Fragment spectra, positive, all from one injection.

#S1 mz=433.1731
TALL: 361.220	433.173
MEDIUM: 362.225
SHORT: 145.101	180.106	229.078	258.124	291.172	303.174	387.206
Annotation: Tentative composition C23H26N2NaO5+. A better scan would help confirm this. Retention 242 s.

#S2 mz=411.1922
TALL: 145.029 [C9H5O2+]	147.044 [C9H7O2+ coumaroyl acylium]	177.055 [C10H9O3+ feruloyl acylium]
MEDIUM: 117.033 [C8H5O+]	146.033	148.046	149.060 [C9H9O2+]	178.058	235.144 [C13H19N2O2+]
SHORT: 218.118 [C13H16NO2+]
Annotation: [M+H]+ of C23H26N2O5, probably COc1cc(C=CC(=O)NCCCCNC(=O)C=Cc2ccc(O)cc2)ccc1O. Class: Cinnamic acids and derivatives. (p = 0.71). Retention 243 s.
Structure candidates for C23H26N2O5 [M+H]+, most likely first: COc1cc(C=CC(=O)NCCCCNC(=O)C=Cc2ccc(O)cc2)ccc1O 0.71 | Coumaroyl feruloylputrescine, COc1cc(C=CC(=O)N(CCCCN)C(=O)C=Cc2ccc(O)cc2)ccc1O 0.04 | other 0.25

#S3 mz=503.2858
TALL: 116.071 [C5H10NO2+]	120.081 [C8H10N+]	169.134 [C9H17N2O+]	197.130 [C10H17N2O2+]	213.161 [C11H21N2O2+]	241.155 [C12H21N2O3+]	263.138 [C14H19N2O3+]	272.127 [C16H18NO3+]
MEDIUM: 112.112 [C7H14N+]	138.093
Annotation: C26H39N4O6+; most likely C26H38N4O6 as [M+H]+. No structure assigned. A better scan would help confirm this. (p = 0.88). Retention 243 s.

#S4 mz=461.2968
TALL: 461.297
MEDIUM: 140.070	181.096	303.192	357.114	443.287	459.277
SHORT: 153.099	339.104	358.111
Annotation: Neutral losses: H2O to 443.287. Retention 244 s.

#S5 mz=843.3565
TALL: 433.173	434.174
MEDIUM: 251.169 [C9H23N4O4+]	339.253	367.207	431.175	435.176	449.160	463.181	841.422
Annotation: [2M+Na]+ of C23H26N2O5; best candidate, uncertain: COc1cc(C=CC(=O)NCCCCNC(=O)C=Cc2ccc(O)cc2)ccc1O. Class: Cinnamic acids and derivatives. This ion alone may not settle the call. (p = 0.68). Retention 244 s.

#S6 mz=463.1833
TALL: 463.183 [C24H28N2NaO6+ precursor]
MEDIUM: 461.299
SHORT: 140.071 [C7H10NO2+]	156.100 [C6H15NNaO2+]	184.012	187.141	287.137	303.194	448.159	449.164
Annotation: Tentative composition C24H28N2NaO6+. This ion alone may not settle the call. (p = 0.72). Retention 245 s.

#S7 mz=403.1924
TALL: 331.172 [C14H28NaO7+ (loss of C3H4O2)]	332.175	403.192 [C17H32NaO9+ precursor]
MEDIUM: 145.102 [C11H13+]	177.052	184.071	273.168	345.186 [C15H30NaO7+ (loss of C2H2O2)]
SHORT: 206.050	263.037 [C7H12NaO9+]
Annotation: C17H32NaO9+; most likely C17H32O9 as [M+Na]+. No structure assigned. A better scan would help confirm this. (p = 0.76). Retention 245 s.
Structure candidates for C17H32O9 [M+Na]+, most likely first: C=CCOCCOCCOCCOCCOCCOCCOCC(=O)O 0.15 | C=COCCOCCOCCOCCOCCOCCOCCC(=O)O 0.09 | C=CC(=O)OCCOCCOCCOCCOCCOCCOCCO 0.03 | other 0.73

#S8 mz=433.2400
TALL: 361.219 [C16H34NaO7+ (loss of C3H4O2)]	433.240 [C19H38NaO9+ precursor]
MEDIUM: 95.085 [C7H11+]	107.087 [C8H11+]	211.065	247.083	353.239	362.224	369.199	375.235
Annotation: Tentative composition C19H38NaO9+. A better scan would help confirm this. (p = 0.84). Retention 247 s.
Structure candidates for C19H38O9 [M+Na]+, most likely first: CCCCOCCOCCOCCOCCOCCOCCOCCC(=O)O 0.16 | other 0.84

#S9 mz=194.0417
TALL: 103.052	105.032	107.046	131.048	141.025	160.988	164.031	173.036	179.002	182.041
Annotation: Neutral losses: CH2O to 164.031. Retention 250 s.

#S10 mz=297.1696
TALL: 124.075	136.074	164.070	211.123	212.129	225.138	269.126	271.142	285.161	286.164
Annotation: No confident match or formula. Retention 251 s.

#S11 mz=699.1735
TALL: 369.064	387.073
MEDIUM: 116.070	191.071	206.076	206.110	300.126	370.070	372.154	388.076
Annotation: By mass alone: 116.070 C5H10NO2+. Retention 252 s.

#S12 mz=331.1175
TALL: 211.075 [C14H11O2+]	253.086 [C16H13O3+ (loss of C2H6O3)]	271.095 [C16H15O4+ (loss of C2H4O2)]
MEDIUM: 107.086 [C8H11+]	180.065	212.077	213.078	225.090 [C15H13O2+]	254.089
SHORT: 146.059
Annotation: Tentative composition C18H19O6+. (p = 0.70). Retention 252 s.
Structure candidates for C18H18O6 [M+H]+, most likely first: O=C(O)CCc1ccc(O)c(-c2cc(CCC(=O)O)ccc2O)c1 0.30 | O=C(O)CCc1ccc(Oc2cc(CCC(=O)O)ccc2O)cc1 0.15 | other 0.55

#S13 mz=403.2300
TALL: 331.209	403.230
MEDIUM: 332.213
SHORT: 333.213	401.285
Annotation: C18H36NaO8+; most likely C18H36O8 as [M+Na]+. No structure assigned. (p = 0.85). Retention 253 s.
Structure candidates for C18H36O8 [M+Na]+, most likely first: CC(O)COC(C)COC(C)COC(C)COC(C)COCCC(=O)O 0.30 | CCC(C)COCCOCCOCCOCCOCCOCCC(=O)O 0.12 | CC(O)COC(C)COC(C)COC(C)COC(C)COC(C)C(=O)O (in silico) 0.03 | other 0.55

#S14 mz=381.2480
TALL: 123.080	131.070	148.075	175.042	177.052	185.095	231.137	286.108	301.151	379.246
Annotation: Tentative composition C18H37O8+. This ion alone may not settle the call. Much of the strong signal is not assigned to this ion. Retention 254 s.

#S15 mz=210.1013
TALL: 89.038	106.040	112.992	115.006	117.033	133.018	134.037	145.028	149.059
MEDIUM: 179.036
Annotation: By mass alone: 89.038 C7H5+. Retention 258 s.

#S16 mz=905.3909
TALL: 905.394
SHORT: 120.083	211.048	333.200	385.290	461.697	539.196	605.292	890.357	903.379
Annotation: Tentative composition C49H54N8NaO8+. A better scan would help confirm this. (p = 0.82). Retention 258 s.

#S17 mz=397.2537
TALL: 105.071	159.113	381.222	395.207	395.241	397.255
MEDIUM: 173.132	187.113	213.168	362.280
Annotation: By mass alone: 105.071 C8H9+. Retention 260 s.

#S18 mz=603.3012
TALL: 200.092 [C9H14NO4+]	227.103 [C10H15N2O4+]	263.138 [C14H19N2O3+]	313.175 [C15H25N2O5+]	341.170 [C16H25N2O6+]
MEDIUM: 116.071 [C5H10NO2+]	120.080 [C8H10N+]	228.087 [C10H14NO5+]	295.164 [C15H23N2O4+]	314.178
Annotation: Tentative composition C30H43N4O9+. (p = 0.53). Retention 263 s.

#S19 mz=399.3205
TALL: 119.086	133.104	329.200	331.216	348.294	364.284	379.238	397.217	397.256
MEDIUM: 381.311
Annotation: Tentative composition C22H43N2O4+. This ion alone may not settle the call. Retention 268 s.

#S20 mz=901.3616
TALL: 901.363 [C48H54N4NaO12+ precursor]
MEDIUM: 167.081 [C8H11N2O2+]	177.053 [C8H10NaO3+]	387.165
SHORT: 154.157	180.110 [C7H15N3NaO+]	259.092	333.205	335.219	381.310
Annotation: Tentative composition C48H54N4NaO12+. This ion alone may not settle the call. (p = 0.70). Retention 269 s.

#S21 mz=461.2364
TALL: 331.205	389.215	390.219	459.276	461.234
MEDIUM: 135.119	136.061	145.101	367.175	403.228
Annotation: By mass alone: 145.101 C11H13+. Retention 269 s.

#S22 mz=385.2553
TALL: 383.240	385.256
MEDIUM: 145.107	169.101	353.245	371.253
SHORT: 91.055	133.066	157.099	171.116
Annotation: By mass alone: 91.055 C7H7+. Retention 271 s.

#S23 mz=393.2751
TALL: 145.063	147.080 [C10H11O+]	151.075 [C9H11O2+]	187.110	201.093 [C13H13O2+]	215.110	271.170	328.231	357.256 [C22H33N2O2+ (loss of 2 H2O)]	377.229
Annotation: Tentative composition C22H37N2O4+. A better scan would help confirm this. (p = 0.78). Retention 272 s.

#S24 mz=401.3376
TALL: 95.084 [C7H11+]	348.289 [C22H38NO2+ (loss of 2 H2O + NH3)]	365.317 [C22H41N2O2+ (loss of 2 H2O)]	366.300 [C22H40NO3+ (loss of H2O + NH3)]	383.325 [C22H43N2O3+ (loss of H2O)]	384.316	399.234	401.337 [C22H45N2O4+ precursor]
MEDIUM: 109.101 [C8H13+]	242.174 [C13H24NO3+]
Annotation: C22H45N2O4+; most likely C22H44N2O4 as [M+H]+. No structure assigned. (p = 0.86). Retention 273 s.

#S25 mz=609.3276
TALL: 180.102 [C10H14NO2+]	303.171 [C17H23N2O3+]	413.266
MEDIUM: 124.074	164.068	181.106	182.081 [C9H12NO3+]	304.171 [C21H22NO+]	414.271	482.219 [C27H32NO7+]
Annotation: C33H45N4O7+; most likely C33H44N4O7 as [M+H]+. No structure assigned. Class: Tetrapyrroles and derivatives. A better scan would help confirm this. (p = 0.81). Retention 276 s.
Structure candidates for C33H44N4O7 [M+H]+, most likely first: CCC1=C(C)C(Cc2[nH]c(Cc3[nH]c(CC4NC(=O)C(C)=C4CCO)c(C)c3CCC(=O)O)c(CCC(=O)O)c2C)NC1=O 0.25 | CC=C1C(=O)NC(Cc2[nH]c(Cc3[nH]c(=CC4NC(=O)C(C)C4CC)c(=CO)c3CCC(=O)O)c(CCC(=O)O)c2C)C1C 0.03 | CCC1C(=O)NC(Cc2[nH]c(Cc3[nH]c(C=C4NC(=O)C(C)C4CC)c(C)c3CCC(=O)O)c(CCC(=O)O)c2C)C1=CO 0.03 | other 0.69

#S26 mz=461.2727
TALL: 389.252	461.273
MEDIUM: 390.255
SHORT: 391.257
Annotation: C21H42NaO9+; most likely C21H42O9 as [M+Na]+. No structure assigned. (p = 0.78). Retention 277 s.
Structure candidates for C21H42O9 [M+Na]+, most likely first: CC(O)COC(C)COC(C)COC(C)COC(C)COC(C)COCCC(=O)O 0.24 | CC(O)COC(C)COC(C)COC(C)COC(C)COC(C)COC(C)C(=O)O (in silico) 0.11 | other 0.65

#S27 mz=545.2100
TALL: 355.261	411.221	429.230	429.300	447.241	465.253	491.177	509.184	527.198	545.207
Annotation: Neutral losses: H2O to 527.198, 3 H2O to 491.177, SO3 to 465.253. Retention 277 s.

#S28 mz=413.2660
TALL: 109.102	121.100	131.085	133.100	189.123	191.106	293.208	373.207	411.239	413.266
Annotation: Tentative composition C24H38NaO4+. A better scan would help confirm this. Retention 279 s.

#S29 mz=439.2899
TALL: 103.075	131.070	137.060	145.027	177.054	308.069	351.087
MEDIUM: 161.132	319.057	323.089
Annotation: Formula candidates: C21H43O9+, score 0.18. Retention 280 s.

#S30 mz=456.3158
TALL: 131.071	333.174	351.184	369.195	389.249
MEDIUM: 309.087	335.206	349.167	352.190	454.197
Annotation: Tentative composition C21H46NO9+. This ion alone may not settle the call. Much of the strong signal is not assigned to this ion. Retention 281 s.

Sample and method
Source: Mus musculus
Acquired on: maXis
Run details: material: feces; method: C18 reverse phase, positive ESI LC-MS/MS; treatment stage: Pre-treatment; time: d1 before treatment; treatment: 2FL in drinking water
Repository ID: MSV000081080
